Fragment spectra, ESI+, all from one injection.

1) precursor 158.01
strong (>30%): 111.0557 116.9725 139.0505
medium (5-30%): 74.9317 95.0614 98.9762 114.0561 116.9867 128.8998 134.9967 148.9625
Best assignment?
Formula: undetermined. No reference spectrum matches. RT = 11.4 min

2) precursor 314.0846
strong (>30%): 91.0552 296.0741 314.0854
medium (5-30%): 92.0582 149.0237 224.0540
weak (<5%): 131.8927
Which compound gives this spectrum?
By mass alone: 91.0552 C7H7+. Formula: undetermined. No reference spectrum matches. RT = 11.4 min

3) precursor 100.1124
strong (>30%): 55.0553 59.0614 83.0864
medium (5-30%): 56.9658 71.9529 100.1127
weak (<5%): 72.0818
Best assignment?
By mass alone: 83.0864 C6H11+, 55.0553 C4H7+. Formula: undetermined. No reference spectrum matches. RT = 11.5 min

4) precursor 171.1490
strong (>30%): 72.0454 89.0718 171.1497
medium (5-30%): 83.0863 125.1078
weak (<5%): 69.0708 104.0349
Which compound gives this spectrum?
By mass alone: 125.1078 C7H13N2+, 89.0718 C3H9N2O+, 83.0863 C6H11+, 72.0454 C3H6NO+, 69.0708 C5H9+. Formula: undetermined. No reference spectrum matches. RT = 11.5 min

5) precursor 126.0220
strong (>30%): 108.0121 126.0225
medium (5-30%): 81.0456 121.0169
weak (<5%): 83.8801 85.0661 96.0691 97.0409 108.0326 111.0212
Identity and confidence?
Formula: undetermined. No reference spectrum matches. RT = 11.5 min

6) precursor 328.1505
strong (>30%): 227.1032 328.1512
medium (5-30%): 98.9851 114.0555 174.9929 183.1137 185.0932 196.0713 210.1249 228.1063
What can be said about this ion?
By mass alone: 114.0555 C5H8NO2+. Formula: undetermined. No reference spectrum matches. RT = 11.5 min

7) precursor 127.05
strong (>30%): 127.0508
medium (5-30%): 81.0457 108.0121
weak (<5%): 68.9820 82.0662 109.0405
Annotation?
By mass alone: 109.0405 C5H5N2O+, 81.0457 C4H5N2+. Formula: undetermined. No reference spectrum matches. RT = 11.5 min

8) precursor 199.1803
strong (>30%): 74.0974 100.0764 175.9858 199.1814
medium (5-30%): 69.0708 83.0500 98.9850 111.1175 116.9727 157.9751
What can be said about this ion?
By mass alone: 111.1175 C8H15+, 100.0764 C5H10NO+, 83.0500 C5H7O+, 74.0974 C4H12N+, 69.0708 C5H9+. Formula: undetermined. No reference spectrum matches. RT = 11.6 min

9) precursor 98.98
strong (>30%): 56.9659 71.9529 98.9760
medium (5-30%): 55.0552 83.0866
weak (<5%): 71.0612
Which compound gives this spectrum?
Reads as inorganic or metal-containing ion. (p = 0.80). RT = 11.6 min

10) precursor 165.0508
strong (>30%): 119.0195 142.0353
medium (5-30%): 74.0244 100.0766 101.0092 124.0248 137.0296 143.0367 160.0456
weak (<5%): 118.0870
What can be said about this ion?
Reads as magnesium adduct ion (MgC6H9N2O2+). (p = 0.94). RT = 11.6 min

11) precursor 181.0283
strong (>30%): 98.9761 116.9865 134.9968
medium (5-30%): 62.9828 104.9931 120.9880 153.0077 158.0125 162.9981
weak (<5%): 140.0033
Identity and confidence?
Reads as calcium adduct ion (CaC6H9N2O2+). A better scan would help confirm this. (p = 0.88). RT = 11.6 min

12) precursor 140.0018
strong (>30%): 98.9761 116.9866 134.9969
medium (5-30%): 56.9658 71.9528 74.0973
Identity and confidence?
Reads as inorganic or metal-containing ion. (p = 0.80). RT = 11.6 min

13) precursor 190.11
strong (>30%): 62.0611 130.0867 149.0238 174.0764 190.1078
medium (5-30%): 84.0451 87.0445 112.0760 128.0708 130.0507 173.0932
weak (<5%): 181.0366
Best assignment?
By mass alone: 130.0507 C5H8NO3+, 84.0451 C4H6NO+, 62.0611 C2H8NO+. Formula: undetermined. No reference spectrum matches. RT = 11.8 min

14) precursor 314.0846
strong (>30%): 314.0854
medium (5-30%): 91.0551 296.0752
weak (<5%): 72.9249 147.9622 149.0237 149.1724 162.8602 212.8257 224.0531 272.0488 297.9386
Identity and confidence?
By mass alone: 91.0551 C7H7+. Formula: undetermined. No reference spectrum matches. RT = 11.8 min

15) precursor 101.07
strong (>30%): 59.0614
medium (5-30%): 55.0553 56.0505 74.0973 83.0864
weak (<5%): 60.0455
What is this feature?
By mass alone: 59.0614 C2H7N2+, 56.0505 C3H6N+, 55.0553 C4H7+. Formula: undetermined. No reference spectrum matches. RT = 11.8 min

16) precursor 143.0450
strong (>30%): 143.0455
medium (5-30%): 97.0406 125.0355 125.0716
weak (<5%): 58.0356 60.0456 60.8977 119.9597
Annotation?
By mass alone: 97.0406 C4H5N2O+. Formula: undetermined. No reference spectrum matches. RT = 11.8 min

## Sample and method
Source: Pseudomonas_sp
Instrument: Q Exactive
Preparation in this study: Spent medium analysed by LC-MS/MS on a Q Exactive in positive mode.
Method: Q Exactive, positive mode, LC-MS/MS
Treatment: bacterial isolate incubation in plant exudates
Strain: URHB0015
Material: spent medium
Data set: Avena isolates exudates uptake
